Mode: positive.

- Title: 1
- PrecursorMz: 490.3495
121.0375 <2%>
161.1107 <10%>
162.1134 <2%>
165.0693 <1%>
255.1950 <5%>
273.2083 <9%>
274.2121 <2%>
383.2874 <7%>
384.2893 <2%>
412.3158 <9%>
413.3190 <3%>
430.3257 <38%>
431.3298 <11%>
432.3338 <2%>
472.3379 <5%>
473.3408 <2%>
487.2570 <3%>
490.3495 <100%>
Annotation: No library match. No formula scored well. Precursor loses H2O to 472.3379, C2H4O2 to 430.3257. Elutes at 246 s.

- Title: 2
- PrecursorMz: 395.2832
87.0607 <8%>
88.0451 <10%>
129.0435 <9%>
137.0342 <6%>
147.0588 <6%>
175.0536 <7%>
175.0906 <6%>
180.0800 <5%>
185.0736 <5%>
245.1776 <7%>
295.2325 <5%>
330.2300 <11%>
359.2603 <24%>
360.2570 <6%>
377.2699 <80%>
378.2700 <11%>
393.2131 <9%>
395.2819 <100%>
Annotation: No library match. No formula scored well. Precursor loses H2O to 377.2699, 2 H2O to 359.2603. Elutes at 248 s.

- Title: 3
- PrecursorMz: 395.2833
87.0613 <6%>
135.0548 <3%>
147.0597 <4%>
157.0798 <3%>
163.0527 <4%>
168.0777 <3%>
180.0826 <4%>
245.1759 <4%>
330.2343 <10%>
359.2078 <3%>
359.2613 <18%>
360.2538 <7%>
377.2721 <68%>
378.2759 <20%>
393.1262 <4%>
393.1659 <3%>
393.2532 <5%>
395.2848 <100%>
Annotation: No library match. No formula scored well. Precursor loses H2O to 377.2721, 2 H2O to 359.2613. Elutes at 249 s.

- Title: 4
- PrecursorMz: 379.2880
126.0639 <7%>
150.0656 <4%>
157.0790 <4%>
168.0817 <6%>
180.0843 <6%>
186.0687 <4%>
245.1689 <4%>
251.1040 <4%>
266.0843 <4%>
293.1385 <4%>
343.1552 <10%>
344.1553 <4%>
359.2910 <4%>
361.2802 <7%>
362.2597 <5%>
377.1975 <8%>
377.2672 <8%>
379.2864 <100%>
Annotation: Best ion formula, uncertain: C23H39O4+. The call may need more than this one scan. Elutes at 249 s.

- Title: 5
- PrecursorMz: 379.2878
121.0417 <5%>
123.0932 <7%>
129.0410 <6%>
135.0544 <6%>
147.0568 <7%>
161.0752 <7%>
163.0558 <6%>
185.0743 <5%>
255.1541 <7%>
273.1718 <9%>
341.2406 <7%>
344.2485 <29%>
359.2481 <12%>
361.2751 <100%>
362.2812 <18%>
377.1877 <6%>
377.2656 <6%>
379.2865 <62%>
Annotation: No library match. Candidate ion formulas, none certain: C23H39O4+ (score 0.35, explains 23%). Precursor loses H2O to 361.2751, H2O + NH3 to 344.2485. Elutes at 252 s.

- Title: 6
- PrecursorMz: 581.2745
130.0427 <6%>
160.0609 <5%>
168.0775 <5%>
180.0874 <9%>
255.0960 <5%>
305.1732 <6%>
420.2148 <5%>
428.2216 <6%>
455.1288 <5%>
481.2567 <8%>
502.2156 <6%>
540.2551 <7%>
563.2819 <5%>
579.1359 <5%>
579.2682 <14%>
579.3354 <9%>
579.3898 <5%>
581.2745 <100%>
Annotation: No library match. No formula scored well. Elutes at 253 s.

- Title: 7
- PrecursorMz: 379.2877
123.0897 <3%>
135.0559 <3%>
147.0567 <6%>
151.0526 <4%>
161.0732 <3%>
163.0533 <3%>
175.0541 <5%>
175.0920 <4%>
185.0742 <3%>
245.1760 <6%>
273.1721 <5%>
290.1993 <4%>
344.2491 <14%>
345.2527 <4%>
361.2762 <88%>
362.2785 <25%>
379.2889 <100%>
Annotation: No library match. No formula scored well. Precursor loses H2O to 361.2762, H2O + NH3 to 344.2491. Elutes at 254 s.

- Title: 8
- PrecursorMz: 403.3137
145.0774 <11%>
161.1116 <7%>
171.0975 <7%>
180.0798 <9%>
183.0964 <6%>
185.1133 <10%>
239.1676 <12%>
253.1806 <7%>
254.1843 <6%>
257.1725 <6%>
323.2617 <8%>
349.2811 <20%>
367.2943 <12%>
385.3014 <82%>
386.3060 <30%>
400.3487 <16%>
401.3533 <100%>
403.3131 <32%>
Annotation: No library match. No formula scored well. Precursor loses H2O to 385.3014, 3 H2O to 349.2811. Elutes at 266 s.

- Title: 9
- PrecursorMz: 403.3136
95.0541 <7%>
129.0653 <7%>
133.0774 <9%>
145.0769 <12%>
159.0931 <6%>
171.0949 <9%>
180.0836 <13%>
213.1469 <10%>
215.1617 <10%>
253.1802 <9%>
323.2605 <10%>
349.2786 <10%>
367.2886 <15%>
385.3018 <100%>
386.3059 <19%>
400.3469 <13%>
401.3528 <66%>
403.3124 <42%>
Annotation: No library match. No formula scored well. Precursor loses H2O to 385.3018. Small ions: 129.0653 C5H9N2O2+. Elutes at 266 s.

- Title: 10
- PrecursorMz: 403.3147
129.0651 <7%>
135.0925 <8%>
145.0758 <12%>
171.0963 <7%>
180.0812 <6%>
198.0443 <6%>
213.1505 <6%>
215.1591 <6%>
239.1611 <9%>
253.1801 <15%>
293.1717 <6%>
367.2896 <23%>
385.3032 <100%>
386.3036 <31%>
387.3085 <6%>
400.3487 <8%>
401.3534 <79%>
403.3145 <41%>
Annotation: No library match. No formula scored well. Precursor loses H2O to 385.3032. Small ions: 145.0758 C9H9N2+, 129.0651 C5H9N2O2+. Elutes at 267 s.

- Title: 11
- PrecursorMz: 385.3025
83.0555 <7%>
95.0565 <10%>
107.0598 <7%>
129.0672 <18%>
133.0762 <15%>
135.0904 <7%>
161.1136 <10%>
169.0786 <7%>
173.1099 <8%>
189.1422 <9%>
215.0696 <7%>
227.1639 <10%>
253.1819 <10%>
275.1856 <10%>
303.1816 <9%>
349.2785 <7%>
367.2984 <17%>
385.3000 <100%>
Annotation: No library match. No formula scored well. Precursor loses 2 H2O to 349.2785. Small ions: 133.0762 C8H9N2+, 107.0598 C6H7N2+. Elutes at 267 s.

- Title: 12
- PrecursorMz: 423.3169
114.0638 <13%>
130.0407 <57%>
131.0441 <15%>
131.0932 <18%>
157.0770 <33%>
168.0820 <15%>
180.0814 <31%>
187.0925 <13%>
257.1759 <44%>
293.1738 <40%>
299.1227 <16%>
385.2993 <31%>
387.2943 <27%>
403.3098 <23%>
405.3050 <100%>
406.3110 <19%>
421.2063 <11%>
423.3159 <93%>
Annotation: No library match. No formula scored well. Precursor loses H2O to 405.3050, HF to 403.3098, 2 H2O to 387.2943. Elutes at 268 s.

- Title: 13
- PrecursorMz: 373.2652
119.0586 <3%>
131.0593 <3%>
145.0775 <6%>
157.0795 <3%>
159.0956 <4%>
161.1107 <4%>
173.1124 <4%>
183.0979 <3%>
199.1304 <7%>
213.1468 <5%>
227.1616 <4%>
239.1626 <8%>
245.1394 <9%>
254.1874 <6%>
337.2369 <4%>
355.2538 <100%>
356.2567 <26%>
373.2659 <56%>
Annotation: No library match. Candidate ion formulas, none certain: C18H37N4O2S+ (score 0.39, explains 51%). Precursor loses H2O to 355.2538. Elutes at 272 s.

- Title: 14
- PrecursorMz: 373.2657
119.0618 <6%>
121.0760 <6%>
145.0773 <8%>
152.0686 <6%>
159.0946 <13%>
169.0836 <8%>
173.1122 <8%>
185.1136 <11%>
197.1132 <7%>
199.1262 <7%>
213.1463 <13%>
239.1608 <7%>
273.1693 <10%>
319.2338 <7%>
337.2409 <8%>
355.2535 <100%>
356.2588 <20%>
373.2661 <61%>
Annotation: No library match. No formula scored well. Precursor loses H2O to 355.2535. Small ions: 121.0760 C7H9N2+. Elutes at 273 s.

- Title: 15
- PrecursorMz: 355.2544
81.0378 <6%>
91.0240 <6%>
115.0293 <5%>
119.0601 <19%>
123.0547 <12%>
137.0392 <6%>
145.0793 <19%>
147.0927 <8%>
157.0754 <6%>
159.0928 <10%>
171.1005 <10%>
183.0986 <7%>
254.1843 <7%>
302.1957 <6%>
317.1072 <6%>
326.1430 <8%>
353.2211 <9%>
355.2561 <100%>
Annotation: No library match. No formula scored well. Small ions: 119.0601 C7H7N2+. Elutes at 273 s.

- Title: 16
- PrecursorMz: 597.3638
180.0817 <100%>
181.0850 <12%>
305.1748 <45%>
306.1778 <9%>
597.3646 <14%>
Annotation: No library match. No formula scored well. Elutes at 279 s.

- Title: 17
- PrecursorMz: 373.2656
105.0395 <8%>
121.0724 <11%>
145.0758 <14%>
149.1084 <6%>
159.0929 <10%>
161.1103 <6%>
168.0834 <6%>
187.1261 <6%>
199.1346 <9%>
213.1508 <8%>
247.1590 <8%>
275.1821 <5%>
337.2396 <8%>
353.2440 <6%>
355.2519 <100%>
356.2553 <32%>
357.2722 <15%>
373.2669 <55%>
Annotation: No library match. No formula scored well. Precursor loses H2O to 355.2519. Small ions: 145.0758 C9H9N2+. Elutes at 283 s.

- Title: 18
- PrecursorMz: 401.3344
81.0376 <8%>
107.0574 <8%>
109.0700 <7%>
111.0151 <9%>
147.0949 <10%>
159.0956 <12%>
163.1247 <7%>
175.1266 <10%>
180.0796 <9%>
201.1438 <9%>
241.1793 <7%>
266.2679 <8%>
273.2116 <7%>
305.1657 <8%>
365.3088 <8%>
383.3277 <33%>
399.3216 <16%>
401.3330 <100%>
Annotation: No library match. No formula scored well. Elutes at 285 s.

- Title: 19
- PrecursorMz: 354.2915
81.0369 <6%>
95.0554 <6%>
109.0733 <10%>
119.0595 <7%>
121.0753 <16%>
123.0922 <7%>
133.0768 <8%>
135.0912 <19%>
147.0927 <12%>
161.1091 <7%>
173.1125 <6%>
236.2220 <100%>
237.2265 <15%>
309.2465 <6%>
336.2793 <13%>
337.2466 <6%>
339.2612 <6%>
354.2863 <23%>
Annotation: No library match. No formula scored well. Precursor loses H2O to 336.2793. Small ions: 135.0912 C8H11N2+, 123.0922 C7H11N2+, 121.0753 C7H9N2+. Elutes at 286 s.

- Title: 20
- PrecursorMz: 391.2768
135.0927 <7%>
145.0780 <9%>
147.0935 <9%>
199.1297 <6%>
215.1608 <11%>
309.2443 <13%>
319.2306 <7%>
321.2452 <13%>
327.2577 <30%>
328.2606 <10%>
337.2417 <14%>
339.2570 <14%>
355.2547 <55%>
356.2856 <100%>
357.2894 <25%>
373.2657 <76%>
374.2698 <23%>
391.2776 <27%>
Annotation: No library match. No formula scored well. Precursor loses H2O to 373.2657, 2 H2O to 355.2547, CH2O2 + H2O to 327.2577. Elutes at 287 s.

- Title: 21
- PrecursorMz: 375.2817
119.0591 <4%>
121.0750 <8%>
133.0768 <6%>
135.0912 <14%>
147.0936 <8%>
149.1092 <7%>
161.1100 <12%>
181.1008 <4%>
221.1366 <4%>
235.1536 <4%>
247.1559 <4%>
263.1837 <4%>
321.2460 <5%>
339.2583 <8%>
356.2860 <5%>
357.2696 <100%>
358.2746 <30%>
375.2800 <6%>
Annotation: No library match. No formula scored well. Precursor loses H2O to 357.2696. Small ions: 135.0912 C8H11N2+. Elutes at 287 s.

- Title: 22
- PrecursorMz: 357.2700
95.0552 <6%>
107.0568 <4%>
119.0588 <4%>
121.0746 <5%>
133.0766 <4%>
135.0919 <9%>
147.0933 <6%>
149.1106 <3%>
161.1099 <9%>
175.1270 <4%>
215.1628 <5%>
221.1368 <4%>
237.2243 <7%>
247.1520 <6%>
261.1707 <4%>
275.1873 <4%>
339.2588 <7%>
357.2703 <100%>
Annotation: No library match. Candidate ion formulas, none certain: C18H37N4OS+ (score 0.19, explains 33%). Precursor loses H2O to 339.2588. Small ions: 135.0919 C8H11N2+. Elutes at 287 s.

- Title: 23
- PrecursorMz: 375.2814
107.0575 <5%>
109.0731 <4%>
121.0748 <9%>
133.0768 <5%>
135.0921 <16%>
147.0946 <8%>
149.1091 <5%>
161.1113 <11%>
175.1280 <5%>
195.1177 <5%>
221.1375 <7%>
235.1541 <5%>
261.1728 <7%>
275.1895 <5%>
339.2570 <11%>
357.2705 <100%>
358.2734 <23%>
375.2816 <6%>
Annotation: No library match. No formula scored well. Precursor loses 2 H2O to 339.2570. Small ions: 135.0921 C8H11N2+. Elutes at 287 s.

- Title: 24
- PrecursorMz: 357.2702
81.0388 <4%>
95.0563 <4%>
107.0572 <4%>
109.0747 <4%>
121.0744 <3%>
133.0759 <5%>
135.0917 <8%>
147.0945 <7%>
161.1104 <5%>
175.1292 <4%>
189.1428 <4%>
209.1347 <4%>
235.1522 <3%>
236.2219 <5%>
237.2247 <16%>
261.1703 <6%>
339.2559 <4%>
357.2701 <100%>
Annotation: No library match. No formula scored well. Small ions: 135.0917 C8H11N2+, 133.0759 C8H9N2+. Elutes at 288 s.

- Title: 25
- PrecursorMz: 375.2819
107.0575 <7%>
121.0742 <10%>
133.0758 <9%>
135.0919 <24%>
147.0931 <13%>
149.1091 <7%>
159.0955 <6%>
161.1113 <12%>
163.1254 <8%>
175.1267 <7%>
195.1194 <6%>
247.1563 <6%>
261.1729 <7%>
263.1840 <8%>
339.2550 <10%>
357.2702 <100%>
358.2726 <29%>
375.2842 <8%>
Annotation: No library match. No formula scored well. Precursor loses H2O to 357.2702. Small ions: 135.0919 C8H11N2+, 133.0758 C8H9N2+. Elutes at 288 s.

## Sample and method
Source: Homo sapiens
MS platform: maXis
Material: feces on swab
Treatment: storage in 100% ethanol
Title: 20200205 FecalKit LCMS Evaluation
